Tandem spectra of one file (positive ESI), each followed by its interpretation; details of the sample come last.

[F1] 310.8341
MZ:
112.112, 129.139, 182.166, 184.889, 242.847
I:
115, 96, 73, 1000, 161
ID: No confident match or formula. tR 5.8 min.

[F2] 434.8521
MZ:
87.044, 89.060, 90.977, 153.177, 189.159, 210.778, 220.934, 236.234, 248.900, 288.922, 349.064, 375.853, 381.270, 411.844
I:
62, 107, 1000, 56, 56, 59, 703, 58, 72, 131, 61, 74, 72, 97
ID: Small ions: 89.060 C4H9O2+, 87.044 C4H7O2+. tR 6.7 min.

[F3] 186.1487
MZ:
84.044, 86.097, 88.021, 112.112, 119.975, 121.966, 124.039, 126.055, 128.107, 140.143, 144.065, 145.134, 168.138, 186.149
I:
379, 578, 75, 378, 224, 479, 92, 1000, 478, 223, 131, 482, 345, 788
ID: Neutral losses: H2O to 168.138, CH2O2 to 140.143. Assigned ions: 128.107 C7H14NO+, 112.112 C7H14N+, 86.097 C5H12N+, 84.044 C4H6NO+. C10H20NO2+; most likely C10H19NO2 as [M+H]+. No structure assigned. tR 4.9 min.

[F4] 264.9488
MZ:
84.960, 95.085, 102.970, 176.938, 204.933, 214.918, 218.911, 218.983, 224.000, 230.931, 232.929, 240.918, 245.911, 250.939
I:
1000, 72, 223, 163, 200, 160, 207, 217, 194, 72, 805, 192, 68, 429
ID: Unassigned. tR 6.4 min.

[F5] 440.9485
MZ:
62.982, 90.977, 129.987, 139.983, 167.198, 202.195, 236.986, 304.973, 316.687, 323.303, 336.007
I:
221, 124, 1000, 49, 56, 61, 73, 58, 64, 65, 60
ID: Reads as inorganic or metal-containing ion. tR 3.2 min.

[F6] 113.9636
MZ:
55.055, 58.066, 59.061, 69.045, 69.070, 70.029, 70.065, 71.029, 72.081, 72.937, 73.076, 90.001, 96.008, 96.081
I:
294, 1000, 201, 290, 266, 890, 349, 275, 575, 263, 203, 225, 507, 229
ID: Unassigned. tR 5.9 min.

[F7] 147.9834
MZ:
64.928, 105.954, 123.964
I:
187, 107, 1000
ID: Reads as inorganic or metal-containing ion. tR 5.2 min.

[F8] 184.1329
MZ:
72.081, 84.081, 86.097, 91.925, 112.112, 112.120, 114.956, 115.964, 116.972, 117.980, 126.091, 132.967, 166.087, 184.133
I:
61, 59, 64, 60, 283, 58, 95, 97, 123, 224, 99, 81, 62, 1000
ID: Main product ions: 126.091 C7H12NO+, 112.112 C7H14N+, 86.097 C5H12N+, 72.081 C4H10N+. Ion formula probably C10H18NO2+. tR 5.7 min.

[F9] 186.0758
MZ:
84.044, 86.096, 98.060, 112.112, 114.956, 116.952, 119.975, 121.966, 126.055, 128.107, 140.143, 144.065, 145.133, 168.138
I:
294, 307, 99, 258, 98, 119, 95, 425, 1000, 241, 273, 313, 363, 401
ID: Neutral losses: C2H2O to 144.065, C2H4O2 to 126.055. The ion is C8H12NO4+. This scan alone may not settle the call. tR 4.2 min.

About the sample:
Instrument: Q Exactive
Study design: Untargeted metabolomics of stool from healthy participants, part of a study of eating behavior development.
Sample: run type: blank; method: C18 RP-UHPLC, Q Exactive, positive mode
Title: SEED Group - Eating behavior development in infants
